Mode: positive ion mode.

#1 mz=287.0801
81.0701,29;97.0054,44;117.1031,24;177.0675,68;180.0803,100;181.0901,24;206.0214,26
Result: Best ion formula, uncertain: C9H21O6P2+. (p = 0.70). RT 0.5 min. Collision energy 50.
Structure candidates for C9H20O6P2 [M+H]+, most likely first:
CCC1(COP(C)(=O)OC)COP(C)(=O)OC1 (37%)
not listed (63%)
Fragment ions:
m/z 81.0701 C6H9+
m/z 97.0054 CH6O3P+ (loss of C8H15O3P)
m/z 177.0675 C7H14O3P+ (loss of C2H7O3P)

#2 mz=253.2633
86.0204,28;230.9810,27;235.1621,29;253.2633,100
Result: Best ion formula, uncertain: C16H33N2+. A better scan would help confirm this. RT 0.5 min. Collision energy 50.

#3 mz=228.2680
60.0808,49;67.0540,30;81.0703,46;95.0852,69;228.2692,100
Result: Composition C15H34N+; not identified further. The spectrum may be mixed. RT 0.5 min. Collision energy 50.

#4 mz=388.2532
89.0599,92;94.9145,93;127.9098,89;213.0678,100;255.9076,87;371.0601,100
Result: Best ion formula, uncertain: C16H38NO9+. A better scan would help confirm this. Some main peaks are unassigned, so the spectrum may be mixed. RT 0.5 min. Collision energy 50.

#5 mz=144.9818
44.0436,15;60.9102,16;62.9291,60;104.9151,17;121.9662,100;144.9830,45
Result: Reads as inorganic or metal-containing ion. (p = 0.65). RT 0.5 min. Collision energy 50.

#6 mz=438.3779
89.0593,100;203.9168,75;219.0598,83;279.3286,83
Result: Best ion formula, uncertain: C23H52NO6+. A better scan would help confirm this. Some main peaks are unassigned, so the spectrum may be mixed. RT 0.5 min. Collision energy 50.

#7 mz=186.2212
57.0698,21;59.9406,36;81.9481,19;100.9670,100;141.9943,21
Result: Best ion formula, uncertain: C12H28N+. Some main peaks are unassigned, so the spectrum may be mixed. The spectrum may be mixed. RT 0.5 min. Collision energy 50.

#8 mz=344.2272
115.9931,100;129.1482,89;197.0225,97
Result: Best ion formula, uncertain: C14H34NO8+. A better scan would help confirm this. Some main peaks are unassigned, so the spectrum may be mixed. RT 0.5 min. Collision energy 50.

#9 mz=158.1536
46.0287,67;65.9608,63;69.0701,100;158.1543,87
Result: Likely formula C9H19NO ([M+H]+, ion C9H20NO+). (p = 0.73). RT 0.5 min. Collision energy 50.
Structure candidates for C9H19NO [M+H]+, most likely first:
1-Hydroxy-2,2,6,6-tetramethylpiperidine, CC1(C)CCCC(C)(C)N1O (30%)
3-amino-7-methyloct-6-en-1-ol, CC(C)=CCCC(N)CCO (5%)
not listed (65%)
Fragment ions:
m/z 46.0287 CH4NO+ (loss of C8H16)
m/z 69.0701 C5H9+ (loss of C4H11NO)
m/z 158.1543 C9H20NO+ precursor

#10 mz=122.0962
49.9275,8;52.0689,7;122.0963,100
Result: Composition C8H12N+; not identified further. A better scan would help confirm this. RT 0.5 min. Collision energy 50.

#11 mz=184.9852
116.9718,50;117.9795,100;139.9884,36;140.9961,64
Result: Reads as inorganic or metal-containing ion. A better scan would help confirm this. (p = 0.78). RT 0.6 min. Collision energy 50.

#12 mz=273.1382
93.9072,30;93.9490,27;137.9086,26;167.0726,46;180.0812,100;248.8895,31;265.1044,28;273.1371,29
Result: Composition C19H17N2+; not identified further. A better scan would help confirm this. (p = 0.93). RT 0.6 min. Collision energy 50.
Structure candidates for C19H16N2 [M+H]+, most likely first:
N,N'-diphenylbenzenecarboximidamide, c1ccc(N=C(Nc2ccccc2)c2ccccc2)cc1 (11%)
not listed (89%)
Fragment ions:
m/z 167.0726 C12H9N+•
m/z 180.0812 C13H10N+ (loss of C6H7N)
m/z 273.1371 C19H17N2+ precursor

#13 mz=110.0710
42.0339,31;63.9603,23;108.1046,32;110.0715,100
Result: Composition C5H8N3+; not identified further. A better scan would help confirm this. RT 0.6 min. Collision energy 50.

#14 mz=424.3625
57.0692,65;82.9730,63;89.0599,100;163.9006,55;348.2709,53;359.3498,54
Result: Tentatively Laureth-5, CCCCCCCCCCCCOCCOCCOCCOCCOCCO or a related isomer (C22H46O6, [M+NH4]+). RT 0.6 min. Collision energy 50.

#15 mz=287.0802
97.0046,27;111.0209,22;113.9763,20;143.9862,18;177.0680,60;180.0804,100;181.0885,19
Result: Best ion formula, uncertain: C9H21O6P2+. A better scan would help confirm this. Some main peaks are unassigned, so the spectrum may be mixed. RT 0.6 min. Collision energy 50.

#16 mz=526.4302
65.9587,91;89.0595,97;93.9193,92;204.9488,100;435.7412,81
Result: Composition C27H60NO8+; not identified further. A better scan would help confirm this. Some main peaks are unassigned, so the spectrum may be mixed. RT 0.6 min. Collision energy 50.

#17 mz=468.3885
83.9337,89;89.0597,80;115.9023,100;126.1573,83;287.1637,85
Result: Best ion formula, uncertain: C24H54NO7+. A better scan would help confirm this. Some main peaks are unassigned, so the spectrum may be mixed. RT 0.6 min. Collision energy 50.

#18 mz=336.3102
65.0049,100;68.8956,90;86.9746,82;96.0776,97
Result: Composition C18H42NO4+; not identified further. A better scan would help confirm this. Some main peaks are unassigned, so the spectrum may be mixed. RT 0.6 min. Collision energy 50.

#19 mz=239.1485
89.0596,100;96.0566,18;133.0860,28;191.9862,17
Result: Likely formula C10H22O6 ([M+H]+, ion C10H23O6+). (p = 0.89). RT 0.6 min. Collision energy 50.
Structure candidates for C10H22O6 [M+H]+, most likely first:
pentaethylene glycol, OCCOCCOCCOCCOCCO (37%)
not listed (63%)
Fragment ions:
m/z 89.0596 C4H9O2+ (loss of C6H14O4)
m/z 133.0860 C6H13O3+ (loss of C4H10O3)

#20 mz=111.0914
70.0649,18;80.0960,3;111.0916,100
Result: Composition C6H11N2+; not identified further. A better scan would help confirm this. (p = 0.97). RT 0.6 min. Collision energy 50.
Fragment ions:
m/z 70.0649 C4H8N+ (loss of C2H3N)
m/z 111.0916 C6H11N2+ precursor

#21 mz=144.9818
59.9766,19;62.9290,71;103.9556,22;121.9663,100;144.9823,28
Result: Reads as inorganic or metal-containing ion. (p = 0.65). RT 0.6 min. Collision energy 50.

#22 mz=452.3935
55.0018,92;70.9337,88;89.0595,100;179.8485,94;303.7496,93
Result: Composition C24H54NO6+; not identified further. A better scan would help confirm this. Some main peaks are unassigned, so the spectrum may be mixed. RT 0.6 min. Collision energy 50.

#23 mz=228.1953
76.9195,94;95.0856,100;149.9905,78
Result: Composition C13H26NO2+; not identified further. RT 0.6 min. Collision energy 50.

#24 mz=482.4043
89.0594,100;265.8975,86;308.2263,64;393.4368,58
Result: Composition C25H56NO7+; not identified further. A better scan would help confirm this. Some main peaks are unassigned, so the spectrum may be mixed. RT 0.6 min. Collision energy 50.

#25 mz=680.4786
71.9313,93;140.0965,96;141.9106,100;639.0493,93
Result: Best ion formula, uncertain: C42H67NO4P+. This ion alone may not settle the call. Some main peaks are unassigned, so the spectrum may be mixed. RT 0.6 min. Collision energy 50.

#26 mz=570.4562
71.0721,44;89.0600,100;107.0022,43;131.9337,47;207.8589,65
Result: Best ion formula, uncertain: C29H64NO9+. A better scan would help confirm this. Some main peaks are unassigned, so the spectrum may be mixed. RT 0.6 min. Collision energy 50.

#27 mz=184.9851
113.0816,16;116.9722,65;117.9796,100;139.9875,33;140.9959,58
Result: Reads as inorganic or metal-containing ion. (p = 0.65). RT 0.6 min. Collision energy 50.

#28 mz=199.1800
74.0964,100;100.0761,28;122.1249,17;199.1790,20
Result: Likely formula C11H22N2O ([M+H]+, ion C11H23N2O+). (p = 0.90). RT 0.6 min. Collision energy 50.
Structure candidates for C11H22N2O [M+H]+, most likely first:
3-cyclohexyl-1,1-diethylurea, CCN(CC)C(=O)NC1CCCCC1 (30%)
not listed (70%)
Fragment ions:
m/z 74.0964 C4H12N+ (loss of C7H11NO)
m/z 100.0761 C5H10NO+ (loss of C6H13N)
m/z 199.1790 C11H23N2O+ precursor

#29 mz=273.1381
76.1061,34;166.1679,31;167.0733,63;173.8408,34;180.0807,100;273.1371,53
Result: Best ion formula, uncertain: C19H17N2+. (p = 0.69). RT 0.6 min. Collision energy 50.
Fragment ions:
m/z 167.0733 C12H9N+•
m/z 180.0807 C13H10N+ (loss of C6H7N)
m/z 273.1371 C19H17N2+ precursor

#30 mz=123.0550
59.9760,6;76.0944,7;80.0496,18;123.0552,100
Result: Likely formula C6H6N2O ([M+H]+, ion C6H7N2O+). (p = 0.80). RT 0.6 min. Collision energy 50.
Structure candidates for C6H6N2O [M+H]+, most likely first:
Nicotinamide, NC(=O)c1cccnc1 (32%)
4H-pyrrolo[1,2-e][1,2,5]oxadiazine, C1=NOc2cccn2C1 (15%)
Isonicotinamide, NC(=O)c1ccncc1 (8%)
not listed (45%)
Fragment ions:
m/z 80.0496 C5H6N+ (loss of HNCO)
m/z 123.0552 C6H7N2O+ precursor

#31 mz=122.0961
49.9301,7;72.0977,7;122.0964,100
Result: Composition C8H12N+; not identified further. A better scan would help confirm this. RT 0.6 min. Collision energy 50.

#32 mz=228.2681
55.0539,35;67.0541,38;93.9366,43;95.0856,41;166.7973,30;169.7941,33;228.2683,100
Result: Best ion formula, uncertain: C15H34N+. The spectrum may be mixed. RT 0.6 min. Collision energy 50.

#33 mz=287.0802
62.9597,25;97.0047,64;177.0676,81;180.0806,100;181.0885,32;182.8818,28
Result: Best ion formula, uncertain: C9H21O6P2+. A better scan would help confirm this. Some main peaks are unassigned, so the spectrum may be mixed. RT 0.7 min. Collision energy 50.

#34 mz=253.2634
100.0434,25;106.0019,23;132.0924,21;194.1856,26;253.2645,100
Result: Best ion formula, uncertain: C16H33N2+. A better scan would help confirm this. RT 0.7 min. Collision energy 50.

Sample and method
Acquired on: Thermo Orbitrap Exploris 240
This injection: run type: blank
Study: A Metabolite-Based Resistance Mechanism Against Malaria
